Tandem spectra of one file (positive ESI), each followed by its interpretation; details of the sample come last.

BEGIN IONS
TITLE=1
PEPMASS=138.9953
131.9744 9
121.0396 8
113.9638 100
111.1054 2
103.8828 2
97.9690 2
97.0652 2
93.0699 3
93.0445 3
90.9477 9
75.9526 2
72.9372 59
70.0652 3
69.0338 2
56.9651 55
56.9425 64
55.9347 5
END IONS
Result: Reads as inorganic or metal-containing ion. Confidence 0.80. Observed at 5.9 min.

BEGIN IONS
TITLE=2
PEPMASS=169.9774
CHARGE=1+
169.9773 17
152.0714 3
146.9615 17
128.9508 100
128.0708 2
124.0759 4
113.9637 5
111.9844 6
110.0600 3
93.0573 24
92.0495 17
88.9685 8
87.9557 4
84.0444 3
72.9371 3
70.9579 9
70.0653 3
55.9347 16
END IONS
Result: Reads as inorganic or metal-containing ion. Confidence 0.80. Observed at 5.9 min.

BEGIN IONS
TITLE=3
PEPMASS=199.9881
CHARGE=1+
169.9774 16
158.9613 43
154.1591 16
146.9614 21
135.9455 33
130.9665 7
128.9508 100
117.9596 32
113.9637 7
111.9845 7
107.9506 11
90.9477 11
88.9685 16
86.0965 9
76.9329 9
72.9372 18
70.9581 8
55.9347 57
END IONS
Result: Reads as inorganic or metal-containing ion. Confidence 0.80. Observed at 6.0 min.

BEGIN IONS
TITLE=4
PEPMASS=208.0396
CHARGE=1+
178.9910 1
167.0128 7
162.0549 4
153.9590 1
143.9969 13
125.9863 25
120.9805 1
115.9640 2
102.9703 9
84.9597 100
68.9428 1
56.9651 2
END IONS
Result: Probably not a sample metabolite as such: calcium adduct ion, CaC7H10N3O2+. Confidence 0.67. Observed at 6.0 min.

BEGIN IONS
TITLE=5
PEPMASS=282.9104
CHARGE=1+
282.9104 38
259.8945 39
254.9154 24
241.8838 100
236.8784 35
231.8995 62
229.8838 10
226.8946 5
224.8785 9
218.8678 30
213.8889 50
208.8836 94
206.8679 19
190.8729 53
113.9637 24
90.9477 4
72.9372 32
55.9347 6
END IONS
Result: Reads as inorganic or metal-containing ion. Confidence 0.80. Observed at 6.0 min.

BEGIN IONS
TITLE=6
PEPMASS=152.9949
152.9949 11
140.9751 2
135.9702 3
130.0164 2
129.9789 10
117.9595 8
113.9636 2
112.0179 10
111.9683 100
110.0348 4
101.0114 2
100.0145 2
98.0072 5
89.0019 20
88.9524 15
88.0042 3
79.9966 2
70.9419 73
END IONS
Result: Reads as inorganic or metal-containing ion. Confidence 0.80. Observed at 6.0 min.

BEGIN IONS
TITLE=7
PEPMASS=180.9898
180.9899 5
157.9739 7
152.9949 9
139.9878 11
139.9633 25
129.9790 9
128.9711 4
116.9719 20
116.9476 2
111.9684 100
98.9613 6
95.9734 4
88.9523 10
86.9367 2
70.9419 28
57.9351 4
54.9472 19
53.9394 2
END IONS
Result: Reads as inorganic or metal-containing ion. Confidence 0.80. Observed at 6.0 min.

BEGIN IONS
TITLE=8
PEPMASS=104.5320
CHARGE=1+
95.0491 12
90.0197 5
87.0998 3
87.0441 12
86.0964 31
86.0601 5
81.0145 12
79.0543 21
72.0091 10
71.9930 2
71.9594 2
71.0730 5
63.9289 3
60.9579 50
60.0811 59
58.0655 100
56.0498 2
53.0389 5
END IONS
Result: Formula: undetermined. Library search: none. Observed at 6.0 min.

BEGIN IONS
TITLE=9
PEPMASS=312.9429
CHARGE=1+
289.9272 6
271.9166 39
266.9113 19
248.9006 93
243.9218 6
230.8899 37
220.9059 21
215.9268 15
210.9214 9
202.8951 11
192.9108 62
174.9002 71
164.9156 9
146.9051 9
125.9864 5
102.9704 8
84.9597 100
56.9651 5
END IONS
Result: Reads as inorganic or metal-containing ion. Confidence 0.80. Observed at 6.0 min.

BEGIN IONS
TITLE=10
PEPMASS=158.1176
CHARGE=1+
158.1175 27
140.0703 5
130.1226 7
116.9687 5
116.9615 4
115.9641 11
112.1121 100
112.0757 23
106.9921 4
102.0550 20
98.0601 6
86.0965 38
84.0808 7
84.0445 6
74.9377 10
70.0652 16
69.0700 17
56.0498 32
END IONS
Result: Ion C8H16NO2+, likely [M+H]+ of C8H15NO2; structure open. Confidence 0.85. Observed at 6.0 min.
Ranked candidates for C8H15NO2 [M+H]+: 2-(ethenylamino)-4-methylpentanoic acid, C=CNC(CC(C)C)C(=O)O 0.13; 2-methyl-4-(2-methylpropyl)-1,3-oxazolidin-5-one, CC(C)CC1NC(C)OC1=O 0.04; not listed 0.83
Annotated peaks: m/z 56.0498 C3H6N+; m/z 69.0700 C5H9+ (C3H7NO2 lost); m/z 70.0652 C4H8N+ (C4H8O2 lost); m/z 84.0445 C4H6NO+ (C4H10O lost); m/z 84.0808 C5H10N+ (C3H6O2 lost); m/z 86.0965 C5H12N+ (C3H4O2 lost); m/z 98.0601 C5H8NO+ (C3H8O lost); m/z 102.0550 C4H8NO2+ (C4H8 lost); m/z 112.0757 C6H10NO+ (C2H6O lost); m/z 112.1121 C7H14N+ (CH2O2 lost); m/z 130.1226 C7H16NO+ (CO lost); m/z 158.1175 precursor

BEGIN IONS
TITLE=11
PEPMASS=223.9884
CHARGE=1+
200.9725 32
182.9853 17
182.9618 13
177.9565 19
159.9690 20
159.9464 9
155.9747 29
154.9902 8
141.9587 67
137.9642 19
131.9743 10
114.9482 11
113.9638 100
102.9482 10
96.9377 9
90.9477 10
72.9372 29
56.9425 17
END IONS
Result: Reads as inorganic or metal-containing ion. Confidence 0.80. Observed at 6.1 min.

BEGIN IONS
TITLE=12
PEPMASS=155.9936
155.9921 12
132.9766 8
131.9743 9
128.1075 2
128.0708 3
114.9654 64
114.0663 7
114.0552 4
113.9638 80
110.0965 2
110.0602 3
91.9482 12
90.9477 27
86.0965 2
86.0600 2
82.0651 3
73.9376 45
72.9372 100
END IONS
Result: Reads as inorganic or metal-containing ion. Confidence 0.80. Observed at 6.1 min.

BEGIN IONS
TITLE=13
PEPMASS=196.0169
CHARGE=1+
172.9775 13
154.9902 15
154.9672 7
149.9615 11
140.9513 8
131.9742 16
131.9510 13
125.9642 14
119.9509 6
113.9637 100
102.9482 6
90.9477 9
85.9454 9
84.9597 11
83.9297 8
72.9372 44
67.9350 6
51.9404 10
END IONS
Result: Reads as inorganic or metal-containing ion. Confidence 0.80. Observed at 6.1 min.

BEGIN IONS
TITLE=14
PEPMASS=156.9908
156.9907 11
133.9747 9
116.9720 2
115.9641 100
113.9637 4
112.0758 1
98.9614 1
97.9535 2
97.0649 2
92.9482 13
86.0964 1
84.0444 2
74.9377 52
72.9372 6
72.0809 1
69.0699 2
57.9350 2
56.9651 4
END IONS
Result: Reads as inorganic or metal-containing ion. Confidence 0.80. Observed at 6.1 min.

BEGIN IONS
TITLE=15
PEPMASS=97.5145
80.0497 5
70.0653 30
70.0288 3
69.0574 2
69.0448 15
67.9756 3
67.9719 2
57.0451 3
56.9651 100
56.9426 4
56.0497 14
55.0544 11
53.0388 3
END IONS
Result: Formula: undetermined. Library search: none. Observed at 6.1 min.

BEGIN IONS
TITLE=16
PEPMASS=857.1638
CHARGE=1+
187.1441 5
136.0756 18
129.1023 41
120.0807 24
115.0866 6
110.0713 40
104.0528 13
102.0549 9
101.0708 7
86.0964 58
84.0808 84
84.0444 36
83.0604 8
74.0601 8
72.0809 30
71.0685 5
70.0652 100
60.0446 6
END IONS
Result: By mass alone: 136.0756 C8H10NO+, 129.1023 C6H13N2O+, 120.0807 C8H10N+, 115.0866 C5H11N2O+, 110.0713 C5H8N3+, 102.0549 C4H8NO2+, 101.0708 C4H9N2O+, 86.0964 C5H12N+, 84.0808 C5H10N+, 84.0444 C4H6NO+, 83.0604 C4H7N2+, 74.0601 C3H8NO+, 72.0809 C4H10N+, 70.0652 C4H8N+, 60.0446 C2H6NO+. Possible markers: 136.0756 (tyrosine immonium), 120.0807 (phenylalanine immonium), 110.0713 (histidine immonium). Formula: undetermined. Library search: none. Observed at 6.1 min.

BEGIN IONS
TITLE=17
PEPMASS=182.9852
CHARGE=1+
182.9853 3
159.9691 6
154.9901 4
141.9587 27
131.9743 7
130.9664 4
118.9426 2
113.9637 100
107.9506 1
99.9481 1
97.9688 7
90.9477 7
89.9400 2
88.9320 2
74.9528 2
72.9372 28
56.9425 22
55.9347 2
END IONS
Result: Reads as inorganic or metal-containing ion. Confidence 0.80. Observed at 6.2 min.

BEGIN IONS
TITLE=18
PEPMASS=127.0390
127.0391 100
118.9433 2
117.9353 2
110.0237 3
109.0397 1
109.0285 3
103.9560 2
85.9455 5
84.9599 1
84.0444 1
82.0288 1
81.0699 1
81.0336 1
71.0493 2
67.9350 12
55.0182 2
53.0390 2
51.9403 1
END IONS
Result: Ion formula C6H7O3+; adduct and structure open. Observed at 6.2 min.

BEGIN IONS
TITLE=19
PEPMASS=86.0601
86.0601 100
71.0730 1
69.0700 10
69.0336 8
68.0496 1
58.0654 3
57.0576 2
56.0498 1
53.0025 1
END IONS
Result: Ion C4H8NO+, likely [M+H]+ of C4H7NO; structure open. Confidence 0.95. Observed at 6.2 min.
Ranked candidates: 2-Pyrrolidinone, OC1=NCCC1 as [M+H]+ 0.08; gamma-Aminobutyric acid, NCCCC(=O)O as [M+H-H2O]+ 0.04; not listed 0.88
Annotated peaks: m/z 56.0498 C3H6N+ (CH2O lost); m/z 58.0654 C3H8N+ (CO lost); m/z 68.0496 C4H6N+ (H2O lost); m/z 69.0336 C4H5O+ (NH3 lost); m/z 86.0601 precursor

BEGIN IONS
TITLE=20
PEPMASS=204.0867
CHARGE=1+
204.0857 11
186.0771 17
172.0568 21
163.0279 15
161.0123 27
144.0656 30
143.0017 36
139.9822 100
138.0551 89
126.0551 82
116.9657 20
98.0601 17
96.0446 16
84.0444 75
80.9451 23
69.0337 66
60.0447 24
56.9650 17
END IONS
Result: Ion formula C8H14NO5+; adduct and structure open. Class: Organooxygen compounds. Confidence 1.00. Observed at 6.2 min.
Annotated peaks: m/z 60.0447 C2H6NO+; m/z 69.0337 C4H5O+; m/z 84.0444 C4H6NO+; m/z 96.0446 C5H6NO+; m/z 98.0601 C5H8NO+; m/z 126.0551 C6H8NO2+ (C2H6O3 lost); m/z 138.0551 C7H8NO2+ (CH6O3 lost); m/z 144.0656 C6H10NO3+ (C2H4O2 lost); m/z 186.0771 C8H12NO4+ (H2O lost); m/z 204.0857 precursor

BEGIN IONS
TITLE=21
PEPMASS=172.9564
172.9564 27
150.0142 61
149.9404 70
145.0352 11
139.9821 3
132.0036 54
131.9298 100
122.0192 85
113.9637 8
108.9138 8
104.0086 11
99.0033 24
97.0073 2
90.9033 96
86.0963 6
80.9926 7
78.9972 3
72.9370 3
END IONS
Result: Reads as inorganic or metal-containing ion. Confidence 0.80. Observed at 6.2 min.

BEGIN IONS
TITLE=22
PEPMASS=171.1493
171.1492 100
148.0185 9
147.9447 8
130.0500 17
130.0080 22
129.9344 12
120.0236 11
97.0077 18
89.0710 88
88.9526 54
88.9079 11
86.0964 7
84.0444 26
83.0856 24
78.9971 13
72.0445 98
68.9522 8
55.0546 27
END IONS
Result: Ion C9H19N2O+, likely [M+H]+ of C9H18N2O; structure open. Confidence 0.86. Observed at 6.2 min.
Ranked candidates for C9H18N2O [M+H]+: 3-Cyclohexyl-1,1-dimethylurea, CN(C)C(=O)NC1CCCCC1 0.33; not listed 0.67
Annotated peaks: m/z 55.0546 C4H7+; m/z 72.0445 C3H6NO+ (C6H13N lost); m/z 83.0856 C6H11+ (C3H8N2O lost); m/z 84.0444 C4H6NO+ (C5H13N lost); m/z 86.0964 C5H12N+ (C4H7NO lost); m/z 89.0710 C3H9N2O+ (C6H10 lost); m/z 171.1492 precursor

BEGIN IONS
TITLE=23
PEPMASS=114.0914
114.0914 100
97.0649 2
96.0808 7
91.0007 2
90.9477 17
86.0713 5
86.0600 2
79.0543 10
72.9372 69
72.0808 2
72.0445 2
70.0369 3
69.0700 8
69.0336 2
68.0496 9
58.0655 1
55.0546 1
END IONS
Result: Ion C6H12NO+, likely [M+H]+ of C6H11NO; structure open. Observed at 6.2 min.

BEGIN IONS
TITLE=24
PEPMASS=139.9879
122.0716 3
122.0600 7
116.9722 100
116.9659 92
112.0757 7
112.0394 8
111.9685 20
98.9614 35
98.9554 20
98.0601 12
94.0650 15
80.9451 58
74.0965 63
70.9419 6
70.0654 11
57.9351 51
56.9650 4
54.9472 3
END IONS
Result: Reads as inorganic or metal-containing ion. Confidence 0.80. Observed at 6.2 min.

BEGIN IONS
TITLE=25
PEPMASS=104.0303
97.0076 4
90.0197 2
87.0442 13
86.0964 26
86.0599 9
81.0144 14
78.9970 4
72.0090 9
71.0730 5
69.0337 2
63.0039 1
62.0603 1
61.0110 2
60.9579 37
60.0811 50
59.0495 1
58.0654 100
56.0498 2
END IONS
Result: Formula: undetermined. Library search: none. Observed at 6.2 min.

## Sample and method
MS platform: Q Exactive
Run type: blank
Method: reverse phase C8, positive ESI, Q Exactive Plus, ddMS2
Data set: Mice GIMap Large-Intestine Positive
